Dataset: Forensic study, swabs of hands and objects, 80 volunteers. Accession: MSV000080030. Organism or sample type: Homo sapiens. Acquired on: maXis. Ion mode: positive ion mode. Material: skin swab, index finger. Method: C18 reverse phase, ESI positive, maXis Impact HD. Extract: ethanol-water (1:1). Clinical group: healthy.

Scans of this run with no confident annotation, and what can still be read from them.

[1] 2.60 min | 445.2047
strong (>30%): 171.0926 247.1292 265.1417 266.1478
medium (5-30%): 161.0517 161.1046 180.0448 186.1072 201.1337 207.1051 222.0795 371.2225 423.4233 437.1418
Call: Ion formula probably C21H33O10+. This scan alone may not settle the call. Some main peaks are unassigned, so the spectrum may be mixed.

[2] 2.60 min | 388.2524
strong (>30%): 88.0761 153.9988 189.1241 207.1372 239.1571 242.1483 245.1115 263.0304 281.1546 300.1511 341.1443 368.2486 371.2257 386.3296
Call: Ion formula probably C16H38NO9+. This scan alone may not settle the call. Some main peaks are unassigned, so the spectrum may be mixed.

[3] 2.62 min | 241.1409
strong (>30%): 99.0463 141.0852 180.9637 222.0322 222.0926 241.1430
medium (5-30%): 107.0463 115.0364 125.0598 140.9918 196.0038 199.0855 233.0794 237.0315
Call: Ion formula probably C13H21O4+. This spectrum alone may not be enough to confirm it. Some main peaks are unassigned, so the spectrum may be mixed.

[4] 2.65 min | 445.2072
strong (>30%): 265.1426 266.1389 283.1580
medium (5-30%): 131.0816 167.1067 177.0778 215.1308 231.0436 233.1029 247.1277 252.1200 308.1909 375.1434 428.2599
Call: Ion formula probably C21H33O10+. This scan alone may not settle the call. Some main peaks are unassigned, so the spectrum may be mixed.

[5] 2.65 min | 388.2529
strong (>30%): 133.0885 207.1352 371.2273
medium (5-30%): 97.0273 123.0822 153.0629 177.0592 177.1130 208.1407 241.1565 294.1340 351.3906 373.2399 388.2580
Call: Ion formula probably C16H38NO9+. This scan alone may not settle the call. Some main peaks are unassigned, so the spectrum may be mixed.

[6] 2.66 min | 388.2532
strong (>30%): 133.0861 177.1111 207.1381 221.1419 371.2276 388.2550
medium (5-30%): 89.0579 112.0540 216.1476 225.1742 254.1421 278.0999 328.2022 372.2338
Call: Ion formula probably C16H38NO9+. This scan alone may not settle the call.

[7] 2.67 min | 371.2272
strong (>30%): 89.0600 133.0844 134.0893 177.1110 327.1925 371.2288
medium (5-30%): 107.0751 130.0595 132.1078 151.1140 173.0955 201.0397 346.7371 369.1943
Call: Ion formula probably C16H35O9+. Some main peaks are unassigned, so the spectrum may be mixed.

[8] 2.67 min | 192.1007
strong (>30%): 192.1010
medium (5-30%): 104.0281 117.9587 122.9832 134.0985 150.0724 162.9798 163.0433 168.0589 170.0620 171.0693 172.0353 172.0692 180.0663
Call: Ion formula probably C11H14NO2+. This scan alone may not settle the call. Some main peaks are unassigned, so the spectrum may be mixed.
